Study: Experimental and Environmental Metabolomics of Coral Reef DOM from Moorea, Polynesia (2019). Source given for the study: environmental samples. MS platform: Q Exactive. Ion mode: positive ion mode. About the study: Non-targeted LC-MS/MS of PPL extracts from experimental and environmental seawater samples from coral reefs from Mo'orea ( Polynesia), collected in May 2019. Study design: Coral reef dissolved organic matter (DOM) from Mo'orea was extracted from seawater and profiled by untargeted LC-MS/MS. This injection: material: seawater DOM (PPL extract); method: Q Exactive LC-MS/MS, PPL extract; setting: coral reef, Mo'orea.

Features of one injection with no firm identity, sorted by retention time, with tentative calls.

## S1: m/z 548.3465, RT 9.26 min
83.0858:2
85.1014:16 = C6H13+
87.0442:3
89.0599:100 = C4H9O2+
97.1014:4 = C7H13+
99.1169:2
107.0705:2
111.1170:3
113.1327:1
117.0911:3
133.0860:53 = C6H13O3+
151.0966:1
169.1952:1
177.1124:16 = C8H17O4+
195.1228:2
213.2213:2
221.1382:2
239.1486:2
257.2478:11 = C16H33O2+
283.1755:17 = C12H27O7+
301.2741:5 = C18H37O3+
363.3110:1
407.3379:1
451.3635:68 = C24H51O7+ loss of H3NO3S
468.3904:7
ID: [M+NH4]+ of C24H50O10S; a weak lead is CCCCCCCCCCCCOCCOCCOCCOCCOCCOCCOS(=O)(=O)O or something close to it. Likely class: Organic sulfuric acids and derivatives.
Possible structures for C24H50O10S [M+NH4]+ (probability): CCCCCCCCCCCCOCCOCCOCCOCCOCCOCCOS(=O)(=O)O (0.70); something else (0.30)

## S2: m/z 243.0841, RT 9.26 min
81.0701:3
95.0856:4 = C7H11+
99.0806:1
105.0700:2
109.0650:2
109.1015:2
114.0551:5
123.0805:6 = C8H11O+
127.0754:11
141.0909:2
151.0755:6
155.0861:1
156.1385:2
169.0862:2
169.1016:1
173.0963:2
183.1173:2
185.0965:1
197.0417:2
197.1326:5
201.1274:2
207.1175:2
211.0578:9 = C14H11S+ loss of CH4O
215.1434:3
225.1282:8
226.0813:100 = C15H14S+•
228.0600:2
243.0841:73 = precursor
ID: C15H15OS+; most likely C15H14OS as [M+H]+. No structure assigned.
Possible structures for C15H14OS [M+H]+ (probability): 9,9-dimethylthioxanthene 10-oxide, CC1(C)c2ccccc2S(=O)c2ccccc21 (0.10); 2,7-dimethyl-9H-thioxanthene 10-oxide, Cc1ccc2c(c1)Cc1cc(C)ccc1S2=O (0.07); 2-ethyl-8-methyldibenzothiophene 5-oxide, CCc1ccc2c(c1)-c1cc(C)ccc1S2=O (0.04); 1,2-dimethyl-9H-thioxanthene 10-oxide, Cc1ccc2c(c1C)Cc1ccccc1S2=O (0.04); something else (0.75)

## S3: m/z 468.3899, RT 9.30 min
83.0857:2
85.1013:16 = C6H13+
87.0442:2
89.0598:100
93.0699:1
95.0858:1
97.1013:4
99.1169:2
107.0705:2
111.1169:3
113.1325:1
117.0911:3
133.0860:49
135.0804:2
151.0968:1
177.1123:15
195.1227:2
213.2218:2
221.1380:1
239.1492:2
257.2477:9 = C16H33O2+
283.1754:12 = C12H27O7+
301.2740:3
363.3121:1
407.3372:2
451.3633:20 = C24H51O7+ loss of NH3
ID: C24H54NO7+; most likely C24H50O7 as [M+NH4]+. No structure assigned. Likely class: Organooxygen compounds.
Possible structures for C24H50O7 [M+NH4]+ (probability): Hexaethylene glycol monododecyl ether, CCCCCCCCCCCCOCCOCCOCCOCCOCCOCCO (0.38); CCCCCCCCCCC(C)OCCOCCOCCOCCOCCOCCO (in silico) (0.05); something else (0.57)

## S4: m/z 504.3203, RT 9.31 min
83.0858:2
85.1013:16 = C6H13+
87.0441:2
89.0598:94 = C4H9O2+
97.1013:4
99.1169:2
107.0703:2
111.1169:3
113.1324:1
117.0912:2
133.0860:59 = C6H13O3+
151.0966:4 = C6H15O4+
177.1123:11 = C8H17O4+
195.1229:3
213.2216:2
221.1383:2
239.1491:25 = C10H23O6+
257.2477:7 = C16H33O2+
301.2737:4 = C18H37O3+
363.3102:2
407.3370:100 = C22H47O6+ loss of H3NO3S
424.3629:2
ID: [M+NH4]+ of C22H46O9S; probably C12-alkyl-5-ethoxy-sulfate, CCCCCCCCCCCCOCCOCCOCCOCCOCCOS(=O)(=O)O or a near isomer. Likely class: Organic sulfuric acids and derivatives.
Possible structures for C22H46O9S [M+NH4]+ (probability): C12-alkyl-5-ethoxy-sulfate, CCCCCCCCCCCCOCCOCCOCCOCCOCCOS(=O)(=O)O (0.74); something else (0.26)

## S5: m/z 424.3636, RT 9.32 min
81.0701:6 = C6H9+
83.0857:3
85.1014:17 = C6H13+
87.0443:5 = C4H7O2+
89.0598:100
93.0700:4
95.0855:4
97.1013:4 = C7H13+
99.0806:5 = C6H11O+
101.0597:3
105.0700:3
107.0857:3
111.1168:3
115.0754:5 = C6H11O2+
117.0910:5 = C6H13O2+
119.0857:11 = C9H11+
121.1011:3
133.0860:53
145.1013:3
151.0971:4
151.1111:4
157.1224:14 = C9H17O2+
177.1126:11
195.1216:3
239.1492:18 = C10H23O6+
257.2478:5
283.2269:4
407.3378:28 = C22H47O6+ loss of NH3
ID: [M+NH4]+ of C22H46O6; probably Laureth-5, CCCCCCCCCCCCOCCOCCOCCOCCOCCO or a near isomer.
Possible structures for C22H46O6 [M+NH4]+ (probability): Laureth-5, CCCCCCCCCCCCOCCOCCOCCOCCOCCO (0.79); something else (0.21)

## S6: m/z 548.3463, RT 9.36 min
83.0858:2
85.1013:17 = C6H13+
87.0442:2
89.0598:100 = C4H9O2+
97.1013:4
99.1168:2
107.0704:2
111.1169:3
113.1325:1
117.0911:4
133.0860:52 = C6H13O3+
151.0966:1
169.1951:2
177.1123:17 = C8H17O4+
195.1227:3
213.2211:2
221.1385:2
239.1489:2
257.2477:11 = C16H33O2+
283.1753:17 = C12H27O7+
301.2740:5 = C18H37O3+
363.3109:2
407.3372:2
451.3633:63 = C24H51O7+ loss of H3NO3S
468.3901:7
ID: [M+NH4]+ of C24H50O10S; a weak lead is CCCCCCCCCCCCOCCOCCOCCOCCOCCOCCOS(=O)(=O)O or something close to it.
Possible structures for C24H50O10S [M+NH4]+ (probability): CCCCCCCCCCCCOCCOCCOCCOCCOCCOCCOS(=O)(=O)O (0.70); something else (0.30)

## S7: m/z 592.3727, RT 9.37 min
83.0857:2
85.1013:17 = C6H13+
87.0442:4
89.0598:100 = C4H9O2+
95.0856:1
97.1013:4 = C7H13+
99.1170:2
107.0706:1
111.1170:3
113.1328:2
117.0911:6 = C6H13O2+
131.0703:1
133.0860:59 = C6H13O3+
135.1016:1
169.1952:1
177.1123:17 = C8H17O4+
195.1217:1
213.2213:3
221.1384:4 = C10H21O5+
239.1491:2
257.2479:10 = C16H33O2+
283.1757:2
301.2739:7 = C18H37O3+
327.2017:13 = C14H31O8+
407.3376:2
451.3619:2
495.3898:54 = C26H55O8+ loss of H3NO3S
512.4161:16
ID: [M+NH4]+ of C26H54O11S; a weak lead is CCCCCCCCCCCCOCCOCCOCCOCCOCCOCCOCCOS(=O)(=O)O or something close to it. Likely class: Organic sulfuric acids and derivatives.
Possible structures for C26H54O11S [M+NH4]+ (probability): CCCCCCCCCCCCOCCOCCOCCOCCOCCOCCOCCOS(=O)(=O)O (0.57); something else (0.43)

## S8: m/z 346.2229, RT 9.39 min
81.0701:30 = C6H9+
91.0543:100 = C7H7+
93.0700:20 = C7H9+
95.0856:36 = C7H11+
98.9842:26
107.0856:28 = C8H11+
109.1012:54 = C8H13+
113.0598:45 = C6H9O2+
119.0857:23 = C9H11+
121.1013:30
125.0960:18 = C8H13O+
137.0963:18 = C9H13O+
149.0964:46 = C10H13O+
155.1068:31 = C9H15O2+
172.1332:23 = C9H18NO2+
173.1174:30 = C9H17O3+
177.0912:36 = C11H13O2+
209.1170:42
237.1118:36
241.1432:21 = C13H21O4+
254.2479:19
265.2164:49
269.1381:62 = C14H21O5+ loss of C3H11NO
275.2008:26
293.2114:71
311.1646:21
311.2233:35
329.1748:26
ID: Composition C17H32NO6+; not identified further. A better scan would help confirm this.

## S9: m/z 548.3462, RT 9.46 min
83.0858:2
85.1014:15 = C6H13+
87.0443:2
89.0598:100 = C4H9O2+
97.1013:4 = C7H13+
98.9843:1
99.1170:2
107.0704:2
111.1169:3
113.1326:1
117.0911:3
133.0860:54 = C6H13O3+
177.1123:16 = C8H17O4+
195.1228:2
213.2215:2
221.1382:2
239.1491:2
257.2477:12 = C16H33O2+
283.1755:17 = C12H27O7+
301.2738:5 = C18H37O3+
363.3101:1
407.3375:2
451.3635:66 = C24H51O7+ loss of H3NO3S
468.3900:7
ID: [M+NH4]+ of C24H50O10S; a weak lead is CCCCCCCCCCCCOCCOCCOCCOCCOCCOCCOS(=O)(=O)O or something close to it.
Possible structures for C24H50O10S [M+NH4]+ (probability): CCCCCCCCCCCCOCCOCCOCCOCCOCCOCCOS(=O)(=O)O (0.70); something else (0.30)

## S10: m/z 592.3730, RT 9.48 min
83.0857:2
85.1014:17 = C6H13+
87.0442:3
89.0598:100 = C4H9O2+
97.1013:5 = C7H13+
99.1170:2
107.0704:2
111.1169:3
113.1326:1
117.0911:6 = C6H13O2+
131.0705:1
133.0860:58 = C6H13O3+
169.1954:1
177.1123:18 = C8H17O4+
213.2213:2
221.1385:4
239.1492:2
257.2479:11 = C16H33O2+
283.1753:3
301.2741:8 = C18H37O3+
327.2017:12 = C14H31O8+
407.3368:2
451.3639:2
495.3898:53 = C26H55O8+ loss of H3NO3S
512.4160:15
ID: [M+NH4]+ of C26H54O11S; a weak lead is CCCCCCCCCCCCOCCOCCOCCOCCOCCOCCOCCOS(=O)(=O)O or something close to it.
Possible structures for C26H54O11S [M+NH4]+ (probability): CCCCCCCCCCCCOCCOCCOCCOCCOCCOCCOCCOS(=O)(=O)O (0.57); something else (0.43)

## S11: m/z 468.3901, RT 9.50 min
81.0701:1
83.0858:2
85.1014:16 = C6H13+
87.0442:3
89.0598:100
93.0698:1
95.0859:1
97.1013:4
99.1169:2
107.0703:2
109.1013:1
111.1169:3
113.1326:1
117.0910:3
121.1011:1
133.0860:51
151.0966:1
169.1949:1
177.1123:15
195.1227:2
213.2217:2
221.1375:1
239.1491:2
257.2478:8 = C16H33O2+
283.1756:13 = C12H27O7+
301.2745:3
407.3362:2
451.3634:21 = C24H51O7+ loss of NH3
ID: C24H54NO7+; most likely C24H50O7 as [M+NH4]+. No structure assigned.
Possible structures for C24H50O7 [M+NH4]+ (probability): Hexaethylene glycol monododecyl ether, CCCCCCCCCCCCOCCOCCOCCOCCOCCOCCO (0.38); CCCCCCCCCCC(C)OCCOCCOCCOCCOCCOCCO (in silico) (0.05); something else (0.57)

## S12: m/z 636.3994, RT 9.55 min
83.0858:2
85.1014:16 = C6H13+
87.0443:5 = C4H7O2+
89.0599:100 = C4H9O2+
97.1013:5 = C7H13+
99.1169:2
107.0705:1
111.1170:3
113.1326:1
117.0911:6 = C6H13O2+
131.0705:2
133.0861:60 = C6H13O3+
161.1177:1
169.1954:1
177.1123:17 = C8H17O4+
213.2217:2
221.1383:4
239.1485:1
257.2479:10 = C16H33O2+
283.1754:3
301.2741:7 = C18H37O3+
309.1919:1
327.2018:1
371.2281:8 = C16H35O9+
451.3648:1
495.3889:2
539.4160:38 = C28H59O9+ loss of H3NO3S
556.4426:18
ID: [M+NH4]+ of C28H58O12S; probably CCCCCCCCCCCCOCCOCCOCCOCCOCCOCCOCCOCCOS(=O)(=O)O or a near isomer.
Possible structures for C28H58O12S [M+NH4]+ (probability): CCCCCCCCCCCCOCCOCCOCCOCCOCCOCCOCCOCCOS(=O)(=O)O (0.72); something else (0.28)

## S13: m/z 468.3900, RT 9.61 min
81.0702:6 = C6H9+
83.0858:4
84.0810:19
85.1014:16 = C6H13+
89.0599:100
93.0700:5 = C7H9+
95.0857:7 = C7H11+
97.1014:6 = C7H13+
99.0442:4
101.0600:6 = C5H9O2+
107.0855:4
109.1013:6 = C8H13+
111.1169:4
117.0912:5 = C6H13O2+
119.0855:3
121.1015:3
129.0700:7 = C10H9+
130.0865:33
133.0861:52
177.1125:13
231.1378:4
257.2481:9 = C16H33O2+
283.1758:11 = C12H27O7+
300.0629:6
323.1860:11
343.0192:6
355.2138:4
451.3636:19 = C24H51O7+ loss of NH3
ID: Tentative composition C24H54NO7+.

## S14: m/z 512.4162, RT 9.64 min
81.0701:2
83.0857:3
85.1014:16 = C6H13+
87.0443:4
89.0599:100 = C4H9O2+
93.0701:2
95.0857:1
97.1013:5 = C7H13+
99.1170:2
107.0705:1
107.0856:2
109.1015:2
111.1171:3
117.0912:6 = C6H13O2+
119.0857:1
131.0708:1
133.0861:54 = C6H13O3+
177.1124:15 = C8H17O4+
213.2220:2
221.1379:3
239.1491:2
257.2476:8 = C16H33O2+
283.1745:2
301.2739:4
327.2019:8 = C14H31O8+
407.3381:1
451.3632:1
495.3898:13 = C26H55O8+ loss of NH3
ID: [M+NH4]+ of C26H54O8; probably Dodecylheptaglycol, CCCCCCCCCCCCOCCOCCOCCOCCOCCOCCOCCO or a near isomer. Likely class: Organooxygen compounds.
Possible structures for C26H54O8 [M+NH4]+ (probability): Dodecylheptaglycol, CCCCCCCCCCCCOCCOCCOCCOCCOCCOCCOCCO (0.70); something else (0.30)

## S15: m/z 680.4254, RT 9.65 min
83.0857:2
85.1013:15 = C6H13+
87.0442:7 = C4H7O2+
89.0598:100 = C4H9O2+
97.1013:4 = C7H13+
99.1169:2
107.0704:1
111.1169:3
113.1327:1
117.0912:9 = C6H13O2+
131.0707:2
133.0860:58 = C6H13O3+
161.1174:2
169.1951:1
175.0970:1
177.1123:17 = C8H17O4+
213.2218:2
221.1385:3
239.1492:2
257.2478:9 = C16H33O2+
283.1755:3
301.2740:7 = C18H37O3+
309.1911:1
327.2026:2
415.2543:5 = C18H39O10+
539.4159:1
583.4423:26 = C30H63O10+ loss of H3NO3S
600.4688:19
ID: [M+NH4]+ of C30H62O13S; a weak lead is CCCCCCCCCCCCOCCOCCOCCOCCOCCOCCOCCOCCOCCOS(=O)(=O)O or something close to it.
Possible structures for C30H62O13S [M+NH4]+ (probability): CCCCCCCCCCCCOCCOCCOCCOCCOCCOCCOCCOCCOCCOS(=O)(=O)O (0.54); something else (0.46)

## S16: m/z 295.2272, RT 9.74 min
81.0701:55 = C6H9+
83.0857:29 = C6H11+
93.0700:42 = C7H9+
95.0856:95 = C7H11+
97.0650:27 = C6H9O+
97.1013:27 = C7H13+
105.0700:30 = C8H9+
107.0856:61 = C8H11+
109.1013:65 = C8H13+
119.0857:39 = C9H11+
121.1013:54
123.0805:34 = C8H11O+
123.1169:31 = C9H15+
125.0963:36 = C8H13O+
133.1014:43 = C10H13+
135.1169:35 = C10H15+
137.0963:26 = C9H13O+
145.1014:26 = C11H13+
147.1170:34 = C11H15+
149.1327:29 = C11H17+
159.1171:35 = C12H15+
161.1329:35 = C12H17+
175.1483:24 = C13H19+
201.1639:32 = C15H21+ loss of C3H10O3
259.2048:28
277.1796:36
277.2153:100
295.2260:73 = precursor
ID: Composition C18H31O3+; not identified further.

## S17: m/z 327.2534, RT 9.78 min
81.0701:29 = C6H9+
83.0857:13 = C6H11+
85.0649:12 = C5H9O+
85.1014:23 = C6H13+
93.0700:25 = C7H9+
95.0856:39 = C7H11+
97.0649:16 = C6H9O+
98.9843:100
105.0701:14 = C8H9+
107.0856:27 = C8H11+
109.1013:28 = C8H13+
111.0805:12 = C7H11O+
113.0962:26 = C7H13O+
119.0857:17 = C9H11+
121.1013:31
123.1168:14 = C9H15+
125.0963:14 = C8H13O+
133.1013:17 = C10H13+
135.1169:16 = C10H15+
139.1119:16 = C9H15O+
147.1169:15 = C11H15+
149.0963:13 = C10H13O+
174.9922:16
277.2166:29 = C18H29O2+ loss of CH6O2
291.1963:15
295.2273:17 = C18H31O3+ loss of CH4O
309.1852:15
309.2442:13
ID: C19H35O4+; most likely C19H34O4 as [M+H]+. No structure assigned.

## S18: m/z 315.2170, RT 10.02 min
79.0545:3
81.0701:40 = C6H9+
83.0494:17 = C5H7O+
83.0857:3
93.0700:5 = C7H9+
95.0856:42 = C7H11+
97.0649:6 = C6H9O+
101.0598:44 = C5H9O2+
105.0336:5 = C7H5O+
107.0856:4 = C8H11+
109.1013:5 = C8H13+
111.0442:100 = C6H7O2+
115.0755:28 = C6H11O2+
121.1013:4
129.0547:73 = C6H9O3+
133.1013:3
135.1169:4 = C10H15+
137.1326:11 = C10H17+
143.0704:20 = C7H11O3+
145.1013:3
147.0653:22 = C6H11O4+
149.0599:25 = C9H9O2+
155.1432:4 = C10H19O+
161.0811:19 = C7H13O4+
201.1641:4
247.1695:3
265.1802:6 = C16H25O3+ loss of CH6O2
283.1911:5 = C16H27O4+ loss of CH4O
ID: C17H31O5+; most likely C17H30O5 as [M+H]+. No structure assigned.

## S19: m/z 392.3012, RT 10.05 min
81.0701:22 = C6H9+
83.0493:12 = C5H7O+
93.0701:22 = C7H9+
95.0856:28 = C7H11+
105.0336:35 = C7H5O+
105.0700:18 = C8H9+
107.0857:21 = C8H11+
109.1012:18 = C8H13+
111.0442:18 = C6H7O2+
111.0805:13 = C7H11O+
119.0857:16 = C9H11+
121.1012:20
129.0184:100 = C5H5O4+
129.0549:11 = C6H9O3+
133.1012:19 = C10H13+
145.1013:13 = C11H13+
149.0235:25
150.0267:13
159.1170:13 = C12H15+
161.0962:13 = C11H13O+
172.9557:14
185.0812:61 = C9H13O4+
297.1844:15
315.1953:23
328.2482:10 = C18H34NO4+ loss of C2H8O2
357.2063:16
357.2452:11
375.2156:17
ID: C20H42NO6+; most likely C20H38O6 as [M+NH4]+. No structure assigned. A better scan would help confirm this.
